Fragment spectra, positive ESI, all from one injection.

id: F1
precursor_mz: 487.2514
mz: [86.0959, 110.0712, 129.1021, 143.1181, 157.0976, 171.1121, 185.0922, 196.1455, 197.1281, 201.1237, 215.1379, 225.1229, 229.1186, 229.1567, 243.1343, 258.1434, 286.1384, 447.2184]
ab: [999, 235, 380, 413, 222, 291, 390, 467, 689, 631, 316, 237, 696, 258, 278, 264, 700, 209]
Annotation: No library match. Formula: undetermined. Low-mass fragments fit 157.0976 C7H13N2O2+, 143.1181 C7H15N2O+, 129.1021 C6H13N2O+, 110.0712 C5H8N3+, 86.0959 C5H12N+. Commonly read as 110.0712 (histidine immonium), 86.0959 (leucine or isoleucine immonium), though other structures fit. RT = 202 s

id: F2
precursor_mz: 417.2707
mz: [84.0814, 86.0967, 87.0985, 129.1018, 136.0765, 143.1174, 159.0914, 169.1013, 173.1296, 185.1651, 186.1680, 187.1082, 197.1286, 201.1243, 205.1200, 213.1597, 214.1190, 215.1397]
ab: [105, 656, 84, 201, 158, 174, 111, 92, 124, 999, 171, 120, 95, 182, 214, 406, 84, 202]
annotation: ["C5H10N+", "C5H12N+", null, "C6H13N2O+", "C8H10NO+", "C7H15N2O+", "C10H11N2+", "C13H13+", null, "C10H21N2O+", null, "C8H15N2O3+", "C10H17N2O2+", "C9H17N2O3+", "C11H15N3O+•", "C11H21N2O2+", "C9H16N3O3+", "C10H19N2O3+"]
Annotation: Ion formula probably C19H37N4O6+. RT = 204 s

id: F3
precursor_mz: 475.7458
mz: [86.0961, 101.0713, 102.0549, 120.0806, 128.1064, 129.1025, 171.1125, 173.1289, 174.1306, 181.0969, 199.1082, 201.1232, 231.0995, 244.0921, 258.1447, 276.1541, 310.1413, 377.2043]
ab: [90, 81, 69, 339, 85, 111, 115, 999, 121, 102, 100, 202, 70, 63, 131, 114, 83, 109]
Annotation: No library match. Formula: undetermined. Low-mass fragments fit 173.1289 C8H17N2O2+, 171.1125 C8H15N2O2+, 129.1025 C6H13N2O+, 120.0806 C8H10N+, 102.0549 C4H8NO2+, 101.0713 C4H9N2O+, 86.0961 C5H12N+. Commonly read as 120.0806 (phenylalanine immonium), though other structures fit. RT = 207 s

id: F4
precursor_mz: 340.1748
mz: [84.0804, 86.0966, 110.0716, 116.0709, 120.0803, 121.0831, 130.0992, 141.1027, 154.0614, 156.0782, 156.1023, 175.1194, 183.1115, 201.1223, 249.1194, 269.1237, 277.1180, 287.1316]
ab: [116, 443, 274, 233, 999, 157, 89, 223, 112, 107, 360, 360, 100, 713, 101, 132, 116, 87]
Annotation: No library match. Formula: undetermined. Low-mass fragments fit 156.1023 C8H14NO2+, 154.0614 C6H8N3O2+, 141.1027 C7H13N2O+, 120.0803 C8H10N+, 116.0709 C5H10NO2+, 110.0716 C5H8N3+, 86.0966 C5H12N+, 84.0804 C5H10N+. Commonly read as 120.0803 (phenylalanine immonium), 110.0716 (histidine immonium), 86.0966 (leucine or isoleucine immonium), though other structures fit. RT = 216 s

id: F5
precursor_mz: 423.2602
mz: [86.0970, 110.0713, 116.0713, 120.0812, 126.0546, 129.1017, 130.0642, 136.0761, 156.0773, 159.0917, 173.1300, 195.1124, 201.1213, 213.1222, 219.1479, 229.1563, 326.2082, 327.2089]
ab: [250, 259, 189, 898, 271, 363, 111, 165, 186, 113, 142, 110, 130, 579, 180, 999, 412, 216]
annotation: ["C5H12N+", "C5H8N3+", "C5H10NO2+", "C8H10N+", "C6H8NO2+", "C6H13N2O+", "C9H8N+", "C8H10NO+", "C6H10N3O2+", "C10H11N2+", null, "C10H15N2O2+", null, null, null, null, "C16H28N3O4+ (C5H7NO lost)", null]
Annotation: C21H35N4O5+; most likely C21H34N4O5 as [M+H]+. No structure assigned. Likely class: Polypeptides. RT = 217 s.
Structure candidates for C21H34N4O5 [M+H]+, most likely first: CCC(C)C(NC(=O)C1CCCN1C(=O)C1CCCN1C(=O)C1CCCN1)C(=O)O (in silico) (14%); CC(C)CC(NC(=O)C1CCCN1C(=O)C1CCCN1C(=O)C1CCCN1)C(=O)O (in silico) (7%); not listed (79%)

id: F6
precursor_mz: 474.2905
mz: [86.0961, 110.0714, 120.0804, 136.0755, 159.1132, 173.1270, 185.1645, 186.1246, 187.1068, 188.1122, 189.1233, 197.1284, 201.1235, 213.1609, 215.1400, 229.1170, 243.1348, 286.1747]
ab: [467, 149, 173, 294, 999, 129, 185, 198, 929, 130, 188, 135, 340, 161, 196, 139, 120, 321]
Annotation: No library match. Formula: undetermined. Low-mass fragments fit 159.1132 C7H15N2O2+, 136.0755 C8H10NO+, 120.0804 C8H10N+, 110.0714 C5H8N3+, 86.0961 C5H12N+. Commonly read as 136.0755 (tyrosine immonium), 120.0804 (phenylalanine immonium), 86.0961 (leucine or isoleucine immonium), though other structures fit. RT = 219 s

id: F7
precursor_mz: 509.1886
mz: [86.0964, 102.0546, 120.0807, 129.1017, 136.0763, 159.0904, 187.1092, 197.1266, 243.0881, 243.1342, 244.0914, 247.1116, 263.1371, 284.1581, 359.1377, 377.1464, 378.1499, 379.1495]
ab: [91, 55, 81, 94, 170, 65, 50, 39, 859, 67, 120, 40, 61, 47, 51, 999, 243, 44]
annotation: ["C5H12N+", "C4H8NO2+", "C8H10N+", "C6H13N2O+", "C8H10NO+", null, null, null, "C12H11N4O2+", "C11H19N2O4+", null, null, null, null, null, "C17H21N4O6+", null, null]
Annotation: C22H29N4O10+; most likely C22H28N4O10 as [M+H]+. No structure assigned. Likely class: Pteridines and derivatives. RT = 222 s.
Structure candidates for C22H28N4O10 [M+H]+, most likely first: Lampteroflavin, Cc1cc2nc3c(=O)[nH]c(=O)nc-3n(CC(O)C(O)C(O)COC3OC(CO)C(O)C3O)c2cc1C (19%); Cc1cc2nc3c(=O)n(C4OC(CO)C(O)C4O)c(=O)nc-3n(CC(O)C(O)C(O)CO)c2cc1C (in silico) (15%); not listed (66%)

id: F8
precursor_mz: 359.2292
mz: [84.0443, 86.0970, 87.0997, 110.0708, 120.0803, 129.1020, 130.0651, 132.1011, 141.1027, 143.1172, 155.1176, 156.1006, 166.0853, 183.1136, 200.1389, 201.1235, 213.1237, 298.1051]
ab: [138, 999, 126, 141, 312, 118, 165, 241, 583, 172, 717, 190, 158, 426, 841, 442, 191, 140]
annotation: ["C4H6NO+", "C5H12N+", null, "C5H8N3+", "C8H10N+", "C6H13N2O+", "C9H8N+", "C6H14NO2+", "C7H13N2O+", "C7H15N2O+", "C8H15N2O+", null, "C7H10N4O+•", "C9H15N2O2+", "C9H18N3O2+", "C9H17N2O3+", "C10H17N2O3+", null]
Annotation: [M+H]+ of C16H30N4O5; a weak lead is Asn-Ile-Leu, CCC(C)C(NC(=O)C(N)CC(N)=O)C(=O)NC(CC(C)C)C(=O)O or something close to it. Likely class: Polypeptides. RT = 227 s

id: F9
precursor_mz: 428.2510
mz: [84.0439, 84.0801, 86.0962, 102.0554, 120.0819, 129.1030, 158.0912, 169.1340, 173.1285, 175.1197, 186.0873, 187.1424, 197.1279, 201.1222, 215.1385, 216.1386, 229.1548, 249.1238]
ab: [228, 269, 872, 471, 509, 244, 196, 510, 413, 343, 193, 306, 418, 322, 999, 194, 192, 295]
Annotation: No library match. Candidate ion formulas, none certain: C19H34N5O6+ (78% of fragment height). Low-mass fragments fit 173.1285 C8H17N2O2+, 169.1340 C9H17N2O+, 102.0554 C4H8NO2+, 86.0962 C5H12N+, 84.0439 C4H6NO+. Commonly read as 86.0962 (leucine or isoleucine immonium), 84.0439 (glutamate or glutamine fragment), though other structures fit. RT = 227 s

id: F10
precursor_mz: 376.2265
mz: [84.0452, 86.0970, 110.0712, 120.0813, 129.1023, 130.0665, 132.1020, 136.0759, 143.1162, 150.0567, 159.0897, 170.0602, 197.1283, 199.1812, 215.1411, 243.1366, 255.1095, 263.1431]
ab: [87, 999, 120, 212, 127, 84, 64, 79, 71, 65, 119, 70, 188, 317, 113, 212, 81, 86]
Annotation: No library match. Candidate ion formulas, none certain: C17H34N3O4S+ (58% of fragment height). Low-mass fragments fit 136.0759 C8H10NO+, 132.1020 C6H14NO2+, 129.1023 C6H13N2O+, 120.0813 C8H10N+, 110.0712 C5H8N3+, 86.0970 C5H12N+. Commonly read as 120.0813 (phenylalanine immonium), 86.0970 (leucine or isoleucine immonium), though other structures fit. RT = 229 s

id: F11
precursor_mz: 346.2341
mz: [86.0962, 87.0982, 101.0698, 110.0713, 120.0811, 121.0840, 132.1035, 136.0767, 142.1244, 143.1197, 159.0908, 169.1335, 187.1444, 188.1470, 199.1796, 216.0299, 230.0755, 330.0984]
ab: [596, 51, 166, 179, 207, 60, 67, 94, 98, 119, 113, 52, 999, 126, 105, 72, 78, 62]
annotation: ["C5H12N+", null, null, "C5H8N3+", "C8H10N+", null, null, "C8H10NO+", null, null, "C10H11N2+", "C9H17N2O+", "C9H19N2O2+", null, "C11H23N2O+", null, null, null]
Annotation: C16H32N3O5+; most likely C16H31N3O5 as [M+H]+. No structure assigned. Likely class: Polypeptides. A better scan would help confirm this. RT = 230 s

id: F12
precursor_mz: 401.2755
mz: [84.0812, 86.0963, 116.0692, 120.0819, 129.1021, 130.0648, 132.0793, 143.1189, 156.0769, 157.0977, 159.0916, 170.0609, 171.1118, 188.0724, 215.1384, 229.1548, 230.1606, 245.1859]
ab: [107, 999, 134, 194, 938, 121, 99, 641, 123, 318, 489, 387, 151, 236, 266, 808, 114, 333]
annotation: ["C5H10N+", "C5H12N+", null, null, "C6H13N2O+", "C9H8N+", null, "C7H15N2O+", "C6H10N3O2+", "C7H13N2O2+", "C10H11N2+", "C11H8NO+", "C8H15N2O2+", null, "C10H19N2O3+", "C11H21N2O3+", null, "C12H25N2O3+"]
Annotation: C19H37N4O5+; most likely C19H36N4O5 as [M+H]+. No structure assigned. RT = 240 s

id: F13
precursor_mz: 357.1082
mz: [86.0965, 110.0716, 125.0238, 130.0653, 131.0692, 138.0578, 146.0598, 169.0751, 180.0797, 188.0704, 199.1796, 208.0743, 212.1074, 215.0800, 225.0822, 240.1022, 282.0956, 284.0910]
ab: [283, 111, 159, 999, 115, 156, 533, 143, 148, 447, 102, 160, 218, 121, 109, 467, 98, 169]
annotation: [null, null, "C6H5O3+", "C9H8N+", null, null, "C9H8NO+", "C11H9N2+", null, "C11H10NO2+", null, null, "C14H14NO+", null, null, "C15H14NO2+", null, "C16H14NO4+ (C2H3NO2 lost)"]
Annotation: C18H17N2O6+; most likely C18H16N2O6 as [M+H]+. No structure assigned. RT = 246 s

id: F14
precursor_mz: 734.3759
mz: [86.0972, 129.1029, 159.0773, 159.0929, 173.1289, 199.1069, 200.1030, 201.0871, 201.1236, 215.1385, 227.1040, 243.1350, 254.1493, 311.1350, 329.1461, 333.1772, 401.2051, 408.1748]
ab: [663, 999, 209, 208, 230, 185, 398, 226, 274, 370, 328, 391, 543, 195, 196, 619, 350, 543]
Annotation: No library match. Formula: undetermined. Low-mass fragments fit 173.1289 C8H17N2O2+. RT = 246 s

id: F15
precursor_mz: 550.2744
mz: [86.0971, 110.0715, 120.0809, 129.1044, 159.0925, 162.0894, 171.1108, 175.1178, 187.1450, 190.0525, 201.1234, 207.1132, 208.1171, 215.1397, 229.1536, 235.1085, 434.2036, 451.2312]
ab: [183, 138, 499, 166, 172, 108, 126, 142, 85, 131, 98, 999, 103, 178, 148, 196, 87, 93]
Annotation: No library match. Formula: undetermined. Low-mass fragments fit 120.0809 C8H10N+, 110.0715 C5H8N3+. Commonly read as 120.0809 (phenylalanine immonium), though other structures fit. RT = 251 s

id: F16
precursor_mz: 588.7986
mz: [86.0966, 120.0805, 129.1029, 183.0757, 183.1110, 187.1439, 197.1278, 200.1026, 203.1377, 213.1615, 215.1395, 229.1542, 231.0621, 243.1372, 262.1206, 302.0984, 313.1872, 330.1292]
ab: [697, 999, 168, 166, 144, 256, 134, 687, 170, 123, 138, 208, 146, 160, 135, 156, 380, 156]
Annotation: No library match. Formula: undetermined. Low-mass fragments fit 129.1029 C6H13N2O+, 120.0805 C8H10N+, 86.0966 C5H12N+. Commonly read as 120.0805 (phenylalanine immonium), 86.0966 (leucine or isoleucine immonium), though other structures fit. RT = 254 s

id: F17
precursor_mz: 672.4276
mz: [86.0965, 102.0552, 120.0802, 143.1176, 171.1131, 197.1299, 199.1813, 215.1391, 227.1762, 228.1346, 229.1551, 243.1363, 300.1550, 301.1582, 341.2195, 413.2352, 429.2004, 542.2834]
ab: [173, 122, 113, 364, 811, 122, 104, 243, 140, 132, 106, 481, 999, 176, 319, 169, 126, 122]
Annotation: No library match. Formula: undetermined. Low-mass fragments fit 171.1131 C8H15N2O2+, 143.1176 C7H15N2O+, 120.0802 C8H10N+, 102.0552 C4H8NO2+, 86.0965 C5H12N+. Commonly read as 86.0965 (leucine or isoleucine immonium), though other structures fit. RT = 256 s

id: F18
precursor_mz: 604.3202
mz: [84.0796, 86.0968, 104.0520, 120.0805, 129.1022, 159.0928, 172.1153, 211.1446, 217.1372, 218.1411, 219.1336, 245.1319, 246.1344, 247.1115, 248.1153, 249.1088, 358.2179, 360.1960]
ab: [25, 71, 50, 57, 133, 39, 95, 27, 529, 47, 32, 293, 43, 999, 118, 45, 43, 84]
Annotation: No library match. Formula: undetermined. Low-mass fragments fit 129.1022 C6H13N2O+, 120.0805 C8H10N+, 86.0968 C5H12N+. RT = 262 s

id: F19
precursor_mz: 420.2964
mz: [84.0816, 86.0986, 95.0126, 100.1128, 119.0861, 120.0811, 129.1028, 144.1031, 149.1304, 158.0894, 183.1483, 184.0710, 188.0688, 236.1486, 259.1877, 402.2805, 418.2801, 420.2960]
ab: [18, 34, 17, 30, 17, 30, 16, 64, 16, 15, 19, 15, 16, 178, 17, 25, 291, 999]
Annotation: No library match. Candidate ion formulas, none certain: C21H42NO7+ (44% of fragment height). Assuming C21H42NO7+: peaks explained: 236.1486 C10H22NO5+, 119.0861 C9H11+, 95.0126 C5H3O2+. RT = 266 s

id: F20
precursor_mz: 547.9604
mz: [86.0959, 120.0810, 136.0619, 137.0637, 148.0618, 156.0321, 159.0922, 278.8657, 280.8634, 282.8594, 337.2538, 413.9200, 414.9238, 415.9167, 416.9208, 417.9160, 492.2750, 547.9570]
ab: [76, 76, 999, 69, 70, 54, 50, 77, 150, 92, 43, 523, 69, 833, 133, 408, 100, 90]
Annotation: Reads as inorganic or metal-containing ion. RT = 266 s

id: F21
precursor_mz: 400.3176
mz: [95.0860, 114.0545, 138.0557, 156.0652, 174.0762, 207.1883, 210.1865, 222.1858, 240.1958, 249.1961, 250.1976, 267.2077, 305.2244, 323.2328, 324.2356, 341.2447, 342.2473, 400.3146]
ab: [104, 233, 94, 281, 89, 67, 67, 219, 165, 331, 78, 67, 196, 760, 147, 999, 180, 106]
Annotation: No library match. Candidate ion formulas, none certain: C21H42N3O4+ (62% of fragment height). Losses from the precursor: C3H9N to 341.2447. Low-mass fragments fit 174.0762 C7H12NO4+, 156.0652 C7H10NO3+, 114.0545 C5H8NO2+, 95.0860 C7H11+. RT = 274 s

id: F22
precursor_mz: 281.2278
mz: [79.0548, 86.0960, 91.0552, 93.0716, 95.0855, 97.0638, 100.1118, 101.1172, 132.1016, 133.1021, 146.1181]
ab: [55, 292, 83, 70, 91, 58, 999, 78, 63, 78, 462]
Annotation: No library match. Formula: undetermined. Low-mass fragments fit 95.0855 C7H11+, 79.0548 C6H7+. RT = 279 s

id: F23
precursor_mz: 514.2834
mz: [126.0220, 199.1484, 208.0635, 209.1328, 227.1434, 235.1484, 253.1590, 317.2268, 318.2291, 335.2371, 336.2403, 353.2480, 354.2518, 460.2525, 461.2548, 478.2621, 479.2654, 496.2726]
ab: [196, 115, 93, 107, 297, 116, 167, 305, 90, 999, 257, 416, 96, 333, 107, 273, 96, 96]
annotation: ["C2H8NO3S+", "C15H19+", "C7H14NO4S+ (piece *C(C)CCC(=O)NCCS(=O)(=O)O)", "C16H17+", "C16H19O+", "C18H19+", "C18H21O+", "C24H29+", null, "C24H31O+", null, "C24H33O2+", null, "C26H38NO4S+ (3 H2O lost)", null, "C26H40NO5S+ (2 H2O lost)", null, "C26H42NO6S+ (H2O lost)"]
Annotation: Likely 7-oxo-taurodeoxycholate, CC(CCC(=O)NCCS(=O)(=O)O)C1CCC2C3C(=O)CC4CC(O)CCC4(C)C3CC(O)C12C (C26H43NO7S, [M+H]+). Likely class: Steroids and steroid derivatives. RT = 281 s.
Structure candidates for C26H43NO7S [M+H]+, most likely first: 7-oxo-taurodeoxycholate, CC(CCC(=O)NCCS(=O)(=O)O)C1CCC2C3C(=O)CC4CC(O)CCC4(C)C3CC(O)C12C (70%); not listed (30%)

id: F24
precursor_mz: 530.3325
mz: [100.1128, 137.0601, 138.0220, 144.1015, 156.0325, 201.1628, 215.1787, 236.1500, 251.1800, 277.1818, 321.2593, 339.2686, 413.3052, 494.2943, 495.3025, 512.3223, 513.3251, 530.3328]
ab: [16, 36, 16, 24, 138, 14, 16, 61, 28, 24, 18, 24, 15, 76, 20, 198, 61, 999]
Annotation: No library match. Formula: undetermined. Losses from the precursor: H2O to 512.3223. Low-mass fragments fit 144.1015 C7H14NO2+, 137.0601 C8H9O2+. RT = 287 s

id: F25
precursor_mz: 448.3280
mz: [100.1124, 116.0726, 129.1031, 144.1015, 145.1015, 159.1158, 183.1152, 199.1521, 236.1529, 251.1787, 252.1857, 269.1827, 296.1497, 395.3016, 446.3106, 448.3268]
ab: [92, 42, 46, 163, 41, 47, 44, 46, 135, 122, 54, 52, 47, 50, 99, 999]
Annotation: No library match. Formula: undetermined. Low-mass fragments fit 145.1015 C11H13+, 100.1124 C6H14N+. RT = 288 s

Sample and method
Source: Kyphosus
Instrument: maXis
Method: polar C18, ESI positive, DDA, maXis HD
Extract: 50% MeOH/H2O
Gut section: midgut
Material: gut digesta
Study: Fishgut Samples from Kona June 2019
Repository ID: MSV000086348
